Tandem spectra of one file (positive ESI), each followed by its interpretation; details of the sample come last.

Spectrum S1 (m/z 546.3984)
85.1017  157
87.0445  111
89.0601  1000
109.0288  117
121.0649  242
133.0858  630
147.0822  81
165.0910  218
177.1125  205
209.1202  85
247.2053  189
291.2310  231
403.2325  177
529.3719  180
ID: [M+NH4]+ of C29H52O8; a weak lead is CCCCCCCCCc1ccc(OCCOCCOCCOCCOCCOCCOCCO)cc1 or something close to it. Class: Benzene and substituted derivatives. (p = 0.52). Elutes at 5.4 min.
Annotated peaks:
- 165.0910 C10H13O2+
- 121.0649 C8H9O+
- 109.0288 C6H5O2+
- 87.0445 C4H7O2+
- 85.1017 C6H13+
Structure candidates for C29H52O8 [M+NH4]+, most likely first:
- CCCCCCCCCc1ccc(OCCOCCOCCOCCOCCOCCOCCO)cc1: 22%
- CCCCCCC(C)(C)c1ccc(OCCOCCOCCOCCOCCOCCOCCO)cc1: 18%
- not listed: 60%

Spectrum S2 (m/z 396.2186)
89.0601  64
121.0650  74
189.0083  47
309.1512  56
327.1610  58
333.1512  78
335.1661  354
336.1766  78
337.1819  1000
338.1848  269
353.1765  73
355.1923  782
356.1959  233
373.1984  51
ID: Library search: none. No confident formula. Fragments with one fitting formula: 121.0650 C8H9O+, 89.0601 C4H9O2+. Elutes at 5.5 min.

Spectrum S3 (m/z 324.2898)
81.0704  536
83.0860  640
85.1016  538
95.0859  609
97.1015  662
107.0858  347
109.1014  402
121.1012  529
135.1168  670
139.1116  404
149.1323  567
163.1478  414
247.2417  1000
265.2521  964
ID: Tentative composition C20H38NO2+. (p = 0.89). Elutes at 5.5 min.
Annotated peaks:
- 163.1478 C12H19+
- 149.1323 C11H17+
- 139.1116 C9H15O+
- 135.1168 C10H15+
- 121.1012 C9H13+
- 109.1014 C8H13+
- 107.0858 C8H11+
- 97.1015 C7H13+
- 95.0859 C7H11+
- 85.1016 C6H13+
- 83.0860 C6H11+
- 81.0704 C6H9+

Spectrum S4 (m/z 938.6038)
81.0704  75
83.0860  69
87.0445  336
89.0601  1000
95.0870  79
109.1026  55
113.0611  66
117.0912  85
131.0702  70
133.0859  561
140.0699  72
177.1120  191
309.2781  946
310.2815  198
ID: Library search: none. No confident formula. Fragments with one fitting formula: 133.0859 C6H13O3+, 131.0702 C6H11O3+, 117.0912 C6H13O2+, 89.0601 C4H9O2+, 87.0445 C4H7O2+, 83.0860 C6H11+, 81.0704 C6H9+. Elutes at 5.5 min.

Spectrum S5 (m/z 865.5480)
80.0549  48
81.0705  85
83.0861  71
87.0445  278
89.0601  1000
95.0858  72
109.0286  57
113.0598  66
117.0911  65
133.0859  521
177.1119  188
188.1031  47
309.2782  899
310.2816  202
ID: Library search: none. No confident formula. Fragments with one fitting formula: 133.0859 C6H13O3+, 117.0911 C6H13O2+, 113.0598 C6H9O2+, 109.0286 C6H5O2+, 95.0858 C7H11+, 89.0601 C4H9O2+, 87.0445 C4H7O2+, 83.0861 C6H11+, 81.0705 C6H9+. Elutes at 5.5 min.

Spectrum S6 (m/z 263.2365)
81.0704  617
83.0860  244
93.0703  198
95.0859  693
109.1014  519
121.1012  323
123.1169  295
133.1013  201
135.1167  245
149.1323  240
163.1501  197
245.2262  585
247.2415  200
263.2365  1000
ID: Likely formula C18H32O2 ([M+H-H2O]+, ion C18H31O+). Class: Fatty Acyls. (p = 0.82). Elutes at 5.5 min.
Annotated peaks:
- 263.2365 C18H31O+ precursor
- 245.2262 C18H29+ (H2O lost)
- 149.1323 C11H17+
- 135.1167 C10H15+
- 133.1013 C10H13+
- 123.1169 C9H15+
- 121.1012 C9H13+
- 109.1014 C8H13+
- 95.0859 C7H11+
- 93.0703 C7H9+
- 83.0860 C6H11+
- 81.0704 C6H9+

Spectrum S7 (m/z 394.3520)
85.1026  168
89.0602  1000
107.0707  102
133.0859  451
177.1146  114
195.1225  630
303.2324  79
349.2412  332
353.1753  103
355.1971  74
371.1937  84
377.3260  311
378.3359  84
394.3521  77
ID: [M+NH4]+ of C21H44O5; a weak lead is 2-[2-[2-(2-tridecoxyethoxy)ethoxy]ethoxy]ethanol, CCCCCCCCCCCCCOCCOCCOCCOCCO or something close to it. Class: Organooxygen compounds. A better scan would help confirm this. (p = 0.58). Elutes at 5.7 min.
Annotated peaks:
- 394.3521 C21H48NO5+ precursor
- 195.1225 C8H19O5+
- 107.0707 C4H11O3+
Structure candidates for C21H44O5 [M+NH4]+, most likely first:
- 2-[2-[2-(2-tridecoxyethoxy)ethoxy]ethoxy]ethanol, CCCCCCCCCCCCCOCCOCCOCCOCCO: 58%
- not listed: 42%

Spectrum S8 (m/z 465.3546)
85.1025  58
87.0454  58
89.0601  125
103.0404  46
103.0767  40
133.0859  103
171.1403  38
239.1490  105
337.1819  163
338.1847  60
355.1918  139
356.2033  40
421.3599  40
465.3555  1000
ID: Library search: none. No confident formula. Fragments with one fitting formula: 133.0859 C6H13O3+, 89.0601 C4H9O2+. Elutes at 5.7 min.

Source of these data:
Instrument: Q Exactive
Study design: Samples were analyzed by untargeted data-dependent MS/MS to profile the chemicals of the indoor habitat. The runs include blanks and a QC, and no treatment comparison is designed.
Sample metadata: run type: blank
Title: MS Human Habitat Group 4
Accession: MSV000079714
